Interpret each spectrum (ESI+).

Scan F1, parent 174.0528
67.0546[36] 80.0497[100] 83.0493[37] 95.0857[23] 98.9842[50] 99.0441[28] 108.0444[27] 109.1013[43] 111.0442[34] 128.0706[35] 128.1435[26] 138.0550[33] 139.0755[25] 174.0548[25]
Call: Tentative composition C8H9NNaO2+. Another ion of the same compound would help confirm this. Estimated probability 0.88. Elutes at 0.7 min.
Peaks: 67.0546 = C5H7+ | 80.0497 = C5H6N+ (C3H3NaO2 lost) | 83.0493 = C5H7O+ (C3H2NNaO lost) | 99.0441 = C5H7O2+ (C3H2NNa lost) | 108.0444 = C6H6NO+ (C2H3NaO lost) | 111.0442 = C6H7O2+ (C2H2NNa lost) | 138.0550 = C7H8NO2+ (CHNa lost) | 174.0548 = C8H9NNaO2+ (precursor)

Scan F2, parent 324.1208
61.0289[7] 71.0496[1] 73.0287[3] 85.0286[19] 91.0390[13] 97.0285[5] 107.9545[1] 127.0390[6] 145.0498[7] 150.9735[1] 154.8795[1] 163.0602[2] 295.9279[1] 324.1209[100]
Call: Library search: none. Ranked ion formulas (unconfirmed): C17H19NNaO4+ (80% of fragment height); C12H23NO7P+ (80% of fragment height). Fragments with one fitting formula: 163.0602 C6H11O5+, 145.0498 C6H9O4+, 127.0390 C6H7O3+, 97.0285 C5H5O2+, 91.0390 C3H7O3+, 85.0286 C4H5O2+, 73.0287 C3H5O2+, 71.0496 C4H7O+, 61.0289 C2H5O2+. Elutes at 1.3 min.

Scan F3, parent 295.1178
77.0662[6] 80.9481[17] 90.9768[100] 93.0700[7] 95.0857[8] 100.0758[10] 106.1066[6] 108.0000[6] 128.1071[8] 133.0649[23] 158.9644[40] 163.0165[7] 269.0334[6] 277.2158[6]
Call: Tentative composition C15H19O6+. This spectrum alone may not be enough to confirm it. Much of the strong signal is not assigned to this ion. Elutes at 4.6 min.

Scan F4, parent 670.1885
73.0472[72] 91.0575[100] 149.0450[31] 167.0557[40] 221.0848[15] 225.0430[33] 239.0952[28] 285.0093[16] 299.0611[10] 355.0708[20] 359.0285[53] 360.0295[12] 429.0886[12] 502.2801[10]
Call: Reads as siloxane background ion. Estimated probability 0.95. Elutes at 5.9 min.

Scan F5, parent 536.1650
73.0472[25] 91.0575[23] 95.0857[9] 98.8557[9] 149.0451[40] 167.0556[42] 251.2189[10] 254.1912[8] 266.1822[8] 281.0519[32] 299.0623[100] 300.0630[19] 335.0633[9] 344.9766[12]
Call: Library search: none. No confident formula. Fragments with one fitting formula: 149.0451 C5H9O5+, 95.0857 C7H11+. Elutes at 8.1 min.

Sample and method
Sample origin: Homo sapiens
MS platform: Q Exactive
Study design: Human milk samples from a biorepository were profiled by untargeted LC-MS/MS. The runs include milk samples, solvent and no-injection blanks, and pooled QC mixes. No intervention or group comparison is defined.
Material: human milk
MassIVE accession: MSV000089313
